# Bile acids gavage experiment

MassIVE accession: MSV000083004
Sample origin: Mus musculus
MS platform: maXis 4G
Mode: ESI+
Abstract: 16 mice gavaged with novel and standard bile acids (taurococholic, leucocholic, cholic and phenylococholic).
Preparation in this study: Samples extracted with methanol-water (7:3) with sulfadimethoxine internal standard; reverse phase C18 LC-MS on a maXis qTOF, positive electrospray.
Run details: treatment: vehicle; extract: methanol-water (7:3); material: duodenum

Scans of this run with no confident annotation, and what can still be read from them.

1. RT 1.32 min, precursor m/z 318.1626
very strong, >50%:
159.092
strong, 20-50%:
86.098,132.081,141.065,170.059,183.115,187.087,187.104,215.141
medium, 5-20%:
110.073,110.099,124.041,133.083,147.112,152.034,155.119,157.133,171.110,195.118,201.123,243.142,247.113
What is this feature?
By mass alone: 147.112 C6H15N2O2+. No formula scored well. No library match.

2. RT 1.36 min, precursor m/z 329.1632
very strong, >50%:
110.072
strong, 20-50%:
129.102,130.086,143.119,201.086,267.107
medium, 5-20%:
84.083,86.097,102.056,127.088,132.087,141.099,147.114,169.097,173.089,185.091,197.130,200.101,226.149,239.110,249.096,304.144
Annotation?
By mass alone: 129.102 C6H13N2O+, 86.097 C5H12N+. No formula scored well. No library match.

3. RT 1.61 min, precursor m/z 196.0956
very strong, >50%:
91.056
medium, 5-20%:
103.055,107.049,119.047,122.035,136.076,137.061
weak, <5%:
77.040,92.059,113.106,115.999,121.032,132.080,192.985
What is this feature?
Tentative composition C10H14NO3+. This spectrum alone may not be enough to confirm it.

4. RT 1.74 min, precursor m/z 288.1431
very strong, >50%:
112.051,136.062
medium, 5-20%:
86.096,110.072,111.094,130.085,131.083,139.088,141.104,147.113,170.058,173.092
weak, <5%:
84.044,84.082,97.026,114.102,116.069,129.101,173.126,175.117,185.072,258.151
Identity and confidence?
By mass alone: 86.096 C5H12N+. No formula scored well. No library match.

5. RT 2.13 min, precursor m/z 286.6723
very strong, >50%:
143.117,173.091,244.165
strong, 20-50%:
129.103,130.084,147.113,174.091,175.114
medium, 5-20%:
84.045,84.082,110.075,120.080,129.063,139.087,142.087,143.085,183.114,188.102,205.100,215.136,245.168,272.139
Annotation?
No formula scored well. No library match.

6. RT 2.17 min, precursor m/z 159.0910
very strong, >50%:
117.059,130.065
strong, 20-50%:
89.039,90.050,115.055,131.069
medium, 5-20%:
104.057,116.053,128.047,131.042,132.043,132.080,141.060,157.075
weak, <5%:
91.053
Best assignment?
Likely formula C10H10N2 ([M+H]+, ion C10H11N2+). A better scan would help confirm this. Estimated probability 0.81.
Peaks: 132.080: C9H10N+; 130.065: C9H8N+; 115.055: C9H7+; 89.039: C7H5+
Structure candidates for C10H10N2 [M+H]+, most likely first: Nicotyrine, Cn1cccc1-c1cccnc1 0.09; 1,5-Naphthalenediamine, Nc1cccc2c(N)cccc12 0.05; 2-methyl-8-quinolinamine, Cc1ccc2cccc(N)c2n1 0.04; not listed 0.82

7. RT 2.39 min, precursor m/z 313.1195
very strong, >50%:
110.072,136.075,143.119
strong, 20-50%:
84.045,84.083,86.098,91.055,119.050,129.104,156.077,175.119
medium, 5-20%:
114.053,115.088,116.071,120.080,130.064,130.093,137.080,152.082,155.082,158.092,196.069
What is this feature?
Tentative composition C14H21N2O4S+. A better scan would help confirm this.

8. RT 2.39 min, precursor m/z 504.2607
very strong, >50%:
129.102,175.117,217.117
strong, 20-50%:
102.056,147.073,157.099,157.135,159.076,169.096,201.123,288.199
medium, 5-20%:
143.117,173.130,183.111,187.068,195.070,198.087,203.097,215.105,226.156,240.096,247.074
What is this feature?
No formula scored well. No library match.

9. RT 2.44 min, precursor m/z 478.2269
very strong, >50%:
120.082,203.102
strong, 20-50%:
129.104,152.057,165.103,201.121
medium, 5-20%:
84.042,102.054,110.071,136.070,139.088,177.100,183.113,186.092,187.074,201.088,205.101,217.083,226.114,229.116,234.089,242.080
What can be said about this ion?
Tentative composition C22H32N5O7+. Estimated probability 0.55.
Peaks: 242.080: C14H12NO3+; 229.116: C8H15N5O3+•; 226.114: C5H16N5O5+; 205.101: C16H13+; 203.102: C8H15N2O4+; 187.074: C12H11O2+; 183.113: C9H15N2O2+; 152.057: C5H6N5O+; 136.070: C3H10N3O3+; 110.071: C5H8N3+; 102.054: C4H8NO2+

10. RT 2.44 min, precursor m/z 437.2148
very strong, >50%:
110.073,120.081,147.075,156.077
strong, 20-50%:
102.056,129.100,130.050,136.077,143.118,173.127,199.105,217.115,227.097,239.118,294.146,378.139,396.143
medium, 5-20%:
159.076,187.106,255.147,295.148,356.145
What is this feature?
By mass alone: 159.076 C6H11N2O3+, 147.075 C5H11N2O3+, 143.118 C7H15N2O+, 130.050 C5H8NO3+, 120.081 C8H10N+. No formula scored well. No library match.

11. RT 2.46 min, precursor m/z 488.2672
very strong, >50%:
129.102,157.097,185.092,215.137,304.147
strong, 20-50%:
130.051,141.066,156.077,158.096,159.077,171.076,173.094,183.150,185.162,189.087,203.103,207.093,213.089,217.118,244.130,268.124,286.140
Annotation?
By mass alone: 171.076 C7H11N2O3+, 158.096 C11H12N+. No formula scored well. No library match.

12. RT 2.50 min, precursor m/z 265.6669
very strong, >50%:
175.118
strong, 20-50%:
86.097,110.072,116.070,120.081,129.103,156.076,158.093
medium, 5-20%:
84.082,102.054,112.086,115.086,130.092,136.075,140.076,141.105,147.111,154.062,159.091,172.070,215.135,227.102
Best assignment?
No formula scored well. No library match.

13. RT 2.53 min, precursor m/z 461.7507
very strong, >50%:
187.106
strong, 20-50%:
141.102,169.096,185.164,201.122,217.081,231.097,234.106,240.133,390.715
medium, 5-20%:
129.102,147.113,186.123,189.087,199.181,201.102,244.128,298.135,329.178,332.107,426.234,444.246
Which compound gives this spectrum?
By mass alone: 129.102 C6H13N2O+. No formula scored well. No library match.

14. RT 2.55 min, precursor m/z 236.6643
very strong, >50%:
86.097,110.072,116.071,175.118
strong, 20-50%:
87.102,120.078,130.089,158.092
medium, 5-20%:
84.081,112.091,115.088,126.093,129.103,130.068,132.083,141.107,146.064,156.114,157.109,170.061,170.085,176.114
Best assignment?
No formula scored well. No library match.

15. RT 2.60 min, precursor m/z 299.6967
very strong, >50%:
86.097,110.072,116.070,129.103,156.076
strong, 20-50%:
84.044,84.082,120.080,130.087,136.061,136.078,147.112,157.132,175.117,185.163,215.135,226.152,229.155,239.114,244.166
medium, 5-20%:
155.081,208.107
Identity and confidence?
By mass alone: 86.097 C5H12N+, 84.044 C4H6NO+. No formula scored well. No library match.

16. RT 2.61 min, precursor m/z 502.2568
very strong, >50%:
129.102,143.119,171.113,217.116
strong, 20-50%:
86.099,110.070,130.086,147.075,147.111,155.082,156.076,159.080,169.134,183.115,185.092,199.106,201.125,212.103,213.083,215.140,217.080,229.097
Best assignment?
By mass alone: 156.076 C6H10N3O2+, 147.075 C5H11N2O3+. No formula scored well. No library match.

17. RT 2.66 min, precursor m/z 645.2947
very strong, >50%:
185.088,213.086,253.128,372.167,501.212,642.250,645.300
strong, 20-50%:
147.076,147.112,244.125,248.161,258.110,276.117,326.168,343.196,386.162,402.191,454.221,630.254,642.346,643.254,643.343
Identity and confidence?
By mass alone: 147.112 C6H15N2O2+, 147.076 C5H11N2O3+. No formula scored well. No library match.

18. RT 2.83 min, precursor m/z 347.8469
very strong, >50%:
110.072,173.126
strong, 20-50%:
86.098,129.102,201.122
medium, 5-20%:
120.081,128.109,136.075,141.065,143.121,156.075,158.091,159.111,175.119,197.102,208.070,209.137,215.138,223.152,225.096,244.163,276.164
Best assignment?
By mass alone: 141.065 C6H9N2O2+, 129.102 C6H13N2O+, 120.081 C8H10N+. No formula scored well. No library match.

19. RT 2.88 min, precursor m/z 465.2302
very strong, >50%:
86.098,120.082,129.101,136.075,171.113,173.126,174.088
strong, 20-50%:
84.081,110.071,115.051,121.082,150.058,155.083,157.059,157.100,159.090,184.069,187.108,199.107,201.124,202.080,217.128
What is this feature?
Tentative composition C20H34N4NaO7+. Another ion of the same compound would help confirm this. Estimated probability 0.81.
Peaks: 217.128: C8H17N4O3+; 202.080: C5H13N3NaO4+; 199.107: C9H15N2O3+; 184.069: C5H11N3NaO3+; 171.113: C8H15N2O2+; 159.090: C10H11N2+; 157.100: C12H13+; 136.075: C8H10NO+; 129.101: C6H13N2O+; 110.071: C5H8N3+; 84.081: C5H10N+

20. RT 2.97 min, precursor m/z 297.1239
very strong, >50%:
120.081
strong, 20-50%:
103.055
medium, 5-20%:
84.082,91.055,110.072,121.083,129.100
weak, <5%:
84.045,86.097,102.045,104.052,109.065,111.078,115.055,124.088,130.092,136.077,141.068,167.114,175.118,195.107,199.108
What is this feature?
[M+H]+ of C14H20N2O3S; a weak lead is H-Phe-Met-OH, CSCCC(NC(=O)C(N)Cc1ccccc1)C(=O)O or something close to it. Class: Carboxylic acids and derivatives. Estimated probability 0.66.
Peaks: 120.081: C8H10N+; 104.052: C4H10NS+; 91.055: C7H7+; 84.082: C5H10N+; 84.045: C4H6NO+
Structure candidates for C14H20N2O3S [M+H]+, most likely first: H-Phe-Met-OH, CSCCC(NC(=O)C(N)Cc1ccccc1)C(=O)O 0.66; not listed 0.34

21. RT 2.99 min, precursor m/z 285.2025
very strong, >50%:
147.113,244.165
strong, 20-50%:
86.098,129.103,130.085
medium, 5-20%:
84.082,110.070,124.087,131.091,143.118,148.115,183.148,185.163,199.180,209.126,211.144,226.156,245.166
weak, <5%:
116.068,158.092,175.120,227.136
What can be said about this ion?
By mass alone: 110.070 C5H8N3+. No formula scored well. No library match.

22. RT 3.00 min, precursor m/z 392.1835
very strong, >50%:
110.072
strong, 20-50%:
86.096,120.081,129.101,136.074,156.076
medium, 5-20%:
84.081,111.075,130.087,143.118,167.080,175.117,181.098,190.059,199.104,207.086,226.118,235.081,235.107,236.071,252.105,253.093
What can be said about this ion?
By mass alone: 156.076 C6H10N3O2+, 143.118 C7H15N2O+, 130.087 C6H12NO2+, 120.081 C8H10N+, 86.096 C5H12N+, 84.081 C5H10N+. No formula scored well. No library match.
